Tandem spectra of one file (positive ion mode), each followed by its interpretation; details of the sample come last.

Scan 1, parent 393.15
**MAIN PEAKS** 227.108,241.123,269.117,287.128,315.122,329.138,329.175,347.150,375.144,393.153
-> Probably not a sample metabolite as such: calcium adduct ion, CaC15H31NO6S+. (p = 0.52). Elutes at 6.0 min.

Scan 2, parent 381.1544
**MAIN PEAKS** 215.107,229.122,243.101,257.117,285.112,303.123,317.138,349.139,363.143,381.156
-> No confident match or formula. Elutes at 6.0 min.

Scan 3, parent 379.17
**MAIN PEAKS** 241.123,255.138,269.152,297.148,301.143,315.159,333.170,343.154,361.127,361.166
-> Probably not a sample metabolite as such: calcium adduct ion, CaC15H33NO5S+. (p = 0.65). Elutes at 6.0 min.

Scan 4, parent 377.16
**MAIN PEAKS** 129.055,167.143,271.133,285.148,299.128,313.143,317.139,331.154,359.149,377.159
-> Unknown. Elutes at 6.1 min.

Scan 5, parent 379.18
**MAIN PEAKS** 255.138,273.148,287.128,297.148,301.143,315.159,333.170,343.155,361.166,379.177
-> Probably not a sample metabolite as such: calcium adduct ion, CaC16H34NO4Cl+. (p = 0.53). Elutes at 6.1 min.

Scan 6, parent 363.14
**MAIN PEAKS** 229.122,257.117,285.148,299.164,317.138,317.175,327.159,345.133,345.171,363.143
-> No annotation. Elutes at 6.3 min.

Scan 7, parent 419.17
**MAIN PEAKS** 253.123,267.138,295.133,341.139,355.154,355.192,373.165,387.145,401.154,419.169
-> Likely metal adduct ion. (p = 0.69). Elutes at 6.3 min.

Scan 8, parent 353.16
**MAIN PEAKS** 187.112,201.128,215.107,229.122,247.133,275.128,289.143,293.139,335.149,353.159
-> Unknown. Elutes at 6.4 min.

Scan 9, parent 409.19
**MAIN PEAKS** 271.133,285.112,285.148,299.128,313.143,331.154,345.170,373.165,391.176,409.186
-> Probably not a sample metabolite as such: calcium adduct ion, CaC17H36NO5Cl+. (p = 0.80). Elutes at 6.4 min.

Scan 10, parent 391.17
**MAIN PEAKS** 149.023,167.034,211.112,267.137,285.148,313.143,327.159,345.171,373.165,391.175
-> No confident match or formula. Elutes at 6.5 min.

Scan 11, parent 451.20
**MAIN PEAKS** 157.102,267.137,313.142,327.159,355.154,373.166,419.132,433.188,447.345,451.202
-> Probably not a sample metabolite as such: calcium adduct ion, CaC17H36N4O5Cl+. (p = 0.51). Elutes at 6.7 min.

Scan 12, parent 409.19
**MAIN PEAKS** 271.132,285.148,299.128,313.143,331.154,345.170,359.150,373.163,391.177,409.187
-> Probably not a sample metabolite as such: calcium adduct ion, CaC17H36NO5Cl+. (p = 0.80). Elutes at 6.7 min.

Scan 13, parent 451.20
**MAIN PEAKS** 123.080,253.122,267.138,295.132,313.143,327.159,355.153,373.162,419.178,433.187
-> Probably not a sample metabolite as such: calcium adduct ion, CaC17H36N4O5Cl+. (p = 0.50). Elutes at 7.0 min.

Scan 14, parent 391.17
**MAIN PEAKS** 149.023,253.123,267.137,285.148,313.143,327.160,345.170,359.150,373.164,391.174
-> Unassigned. Elutes at 7.0 min.

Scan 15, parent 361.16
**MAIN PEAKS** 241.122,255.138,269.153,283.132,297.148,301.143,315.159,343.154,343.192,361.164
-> No annotation. Elutes at 7.0 min.

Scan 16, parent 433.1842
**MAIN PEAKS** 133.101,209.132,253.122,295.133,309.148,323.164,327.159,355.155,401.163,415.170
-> By mass alone: 133.101 C10H13+. Elutes at 7.1 min.

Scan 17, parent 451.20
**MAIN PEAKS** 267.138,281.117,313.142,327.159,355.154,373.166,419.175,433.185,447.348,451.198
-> Probably not a sample metabolite as such: calcium adduct ion, CaC17H36N4O5Cl+. (p = 0.51). Elutes at 7.1 min.

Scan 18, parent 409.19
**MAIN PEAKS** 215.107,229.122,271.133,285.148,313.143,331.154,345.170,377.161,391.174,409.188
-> Probably not a sample metabolite as such: calcium adduct ion, CaC17H36NO5Cl+. (p = 0.80). Elutes at 7.2 min.

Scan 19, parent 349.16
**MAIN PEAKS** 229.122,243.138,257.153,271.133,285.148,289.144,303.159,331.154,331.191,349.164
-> Probably not a sample metabolite as such: calcium adduct ion, CaC14H31NO4S+. (p = 0.60). Elutes at 7.2 min.

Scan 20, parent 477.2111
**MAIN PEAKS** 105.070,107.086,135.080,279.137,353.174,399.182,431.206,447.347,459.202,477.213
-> By mass alone: 107.086 C8H11+, 105.070 C8H9+. Elutes at 7.3 min.

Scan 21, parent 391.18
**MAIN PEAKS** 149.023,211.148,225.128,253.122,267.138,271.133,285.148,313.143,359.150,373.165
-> No confident match or formula. Elutes at 7.4 min.

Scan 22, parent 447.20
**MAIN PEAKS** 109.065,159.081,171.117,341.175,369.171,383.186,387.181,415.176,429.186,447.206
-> By mass alone: 171.117 C13H15+. Elutes at 7.4 min.

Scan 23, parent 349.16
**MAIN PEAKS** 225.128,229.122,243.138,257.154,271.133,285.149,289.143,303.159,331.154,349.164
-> Probably not a sample metabolite as such: calcium adduct ion, CaC14H31NO4S+. (p = 0.60). Elutes at 7.4 min.

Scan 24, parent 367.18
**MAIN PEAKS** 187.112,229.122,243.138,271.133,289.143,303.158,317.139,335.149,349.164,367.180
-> Probably not a sample metabolite as such: calcium adduct ion, CaC18H31O5+. (p = 0.50). Elutes at 7.5 min.

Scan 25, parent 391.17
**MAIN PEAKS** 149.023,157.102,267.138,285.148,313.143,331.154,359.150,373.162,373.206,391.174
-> Unknown. Elutes at 7.5 min.

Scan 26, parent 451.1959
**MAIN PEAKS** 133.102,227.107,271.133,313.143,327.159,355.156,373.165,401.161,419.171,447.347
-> Probably not a sample metabolite as such: calcium adduct ion, CaC17H36N4O5Cl+. (p = 0.50). Elutes at 7.5 min.

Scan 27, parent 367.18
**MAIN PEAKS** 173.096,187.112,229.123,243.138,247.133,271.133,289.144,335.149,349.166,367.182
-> Probably not a sample metabolite as such: calcium adduct ion, CaC18H31O5+. (p = 0.50). Elutes at 7.5 min.

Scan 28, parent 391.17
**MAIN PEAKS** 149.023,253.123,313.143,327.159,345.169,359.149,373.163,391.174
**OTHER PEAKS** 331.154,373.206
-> Unknown. Elutes at 7.6 min.

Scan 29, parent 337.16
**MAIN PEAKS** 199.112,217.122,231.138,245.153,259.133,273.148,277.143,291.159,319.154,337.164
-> Probably not a sample metabolite as such: calcium adduct ion, CaC13H31NO4S+. (p = 0.57). Elutes at 7.6 min.

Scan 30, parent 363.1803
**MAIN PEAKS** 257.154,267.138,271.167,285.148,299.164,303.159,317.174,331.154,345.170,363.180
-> Unknown. Elutes at 7.7 min.

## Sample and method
Source given for the study: environmental samples
Mass spectrometer: Q Exactive
Preparation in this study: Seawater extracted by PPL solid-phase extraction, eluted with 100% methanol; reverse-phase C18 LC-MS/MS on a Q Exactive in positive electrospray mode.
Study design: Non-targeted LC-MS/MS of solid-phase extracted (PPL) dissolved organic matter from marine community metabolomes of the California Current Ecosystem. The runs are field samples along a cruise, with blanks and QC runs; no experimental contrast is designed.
This injection: extract: PPL solid-phase extraction, methanol elution; method: C18 reverse phase, positive ESI, Q Exactive; material: seawater dissolved organic matter; latitude and longitude as deposited: 34.85 N, 121.60 W
Study: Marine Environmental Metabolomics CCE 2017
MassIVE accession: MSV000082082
